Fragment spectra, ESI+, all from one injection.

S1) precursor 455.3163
85.029 <5> C4H5O2+
387.179 <8>
395.295 <100> C27H39O2+
423.289 <11> C28H39O3+
Annotation?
Ion formula probably C29H43O4+. Retention time: 733 s.
Ranked candidates for C29H42O4 [M+H]+: COC(=O)C12CCC(C)(C)C(=O)C1=C1CCC3C4(C)CC(=O)CCC4CCC3(C)C1(C)CC2 0.05 | COC(=O)C12CCC(C)(C)CC1C1C(=O)C=C3C4(C)CCC(=O)CC4CCC3(C)C1(C)CC2 0.04 | COC(=O)C1(C)CCCC2(C)C1CCC13C=C(C(C)C)C(CC21)C1C2CC(CC2C(=O)O)C13 0.03 | other 0.88

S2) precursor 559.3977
88.953 <1>
88.959 <1>
95.085 <1> C7H11+
97.065 <1> C6H9O+
117.091 <1> C6H13O2+
129.169 <1>
133.975 <1>
251.184 <2> C12H27O5+
291.120 <10> C14H20NaO5+
331.188 <5> C18H28NaO4+
349.199 <17> C18H30NaO5+
455.778 <1>
493.913 <1>
559.396 <100> precursor
What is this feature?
Ion formula probably C32H56NaO6+. Retention time: 744 s.

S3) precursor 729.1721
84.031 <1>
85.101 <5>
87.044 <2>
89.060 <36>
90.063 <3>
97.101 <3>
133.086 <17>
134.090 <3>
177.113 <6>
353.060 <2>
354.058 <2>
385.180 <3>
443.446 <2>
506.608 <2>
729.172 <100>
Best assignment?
Candidate ion formulas, none certain: C27H37O23+ (score 0.78, explains 75%); C40H29N2O12+ (score 0.09, explains 75%). The first would be C27H36O23 as [M+H]+. Under C27H37O23+: fragment formulas: 177.113 C8H17O4+, 97.101 C7H13+, 89.060 C4H9O2+, 87.044 C4H7O2+, 85.101 C6H13+. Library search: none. Retention time: 752 s.

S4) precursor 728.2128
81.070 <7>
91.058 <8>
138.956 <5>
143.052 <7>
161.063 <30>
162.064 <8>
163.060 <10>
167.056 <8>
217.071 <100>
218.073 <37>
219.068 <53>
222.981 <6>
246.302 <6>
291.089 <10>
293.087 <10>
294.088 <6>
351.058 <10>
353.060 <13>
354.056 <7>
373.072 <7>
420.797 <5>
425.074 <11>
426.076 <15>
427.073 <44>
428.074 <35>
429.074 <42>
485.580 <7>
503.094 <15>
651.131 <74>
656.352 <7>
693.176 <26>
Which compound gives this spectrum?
Neutral losses: H2O + NH3 to 693.176. Low-mass fragments fit 167.056 C6H7N4O2+, 81.070 C6H9+. No confident formula. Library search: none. Retention time: 770 s.

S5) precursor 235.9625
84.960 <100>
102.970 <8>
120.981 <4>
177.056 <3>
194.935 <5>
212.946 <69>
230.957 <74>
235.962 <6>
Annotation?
Reads as inorganic or metal-containing ion. Retention time: 792 s.

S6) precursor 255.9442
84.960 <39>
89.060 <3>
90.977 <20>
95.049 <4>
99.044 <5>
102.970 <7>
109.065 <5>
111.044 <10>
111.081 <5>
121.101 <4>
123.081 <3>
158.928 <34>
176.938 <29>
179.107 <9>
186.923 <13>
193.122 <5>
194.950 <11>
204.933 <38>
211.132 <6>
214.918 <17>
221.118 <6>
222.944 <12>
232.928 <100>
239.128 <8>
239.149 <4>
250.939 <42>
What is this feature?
Reads as inorganic or metal-containing ion. Retention time: 812 s.

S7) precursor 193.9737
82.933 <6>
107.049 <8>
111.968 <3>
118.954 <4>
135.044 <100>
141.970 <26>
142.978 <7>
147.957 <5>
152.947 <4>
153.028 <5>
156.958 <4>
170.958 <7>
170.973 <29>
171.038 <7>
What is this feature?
Reads as inorganic or metal-containing ion. Retention time: 813 s.

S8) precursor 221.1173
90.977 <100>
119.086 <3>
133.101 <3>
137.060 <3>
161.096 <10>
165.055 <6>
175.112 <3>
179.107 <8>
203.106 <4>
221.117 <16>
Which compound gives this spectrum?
The ion is C13H17O3+. Much of the strong signal is not assigned to this ion. Retention time: 834 s.

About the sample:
Source given for the study: environmental samples
Mass spectrometer: Q Exactive
Preparation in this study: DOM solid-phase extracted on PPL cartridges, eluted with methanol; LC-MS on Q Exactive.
Extract: PPL solid-phase extraction, methanol
Setting: water depth 2 m
Material: seawater dissolved organic matter (PPL extract)
Study: DOM - Patagonia Fjord
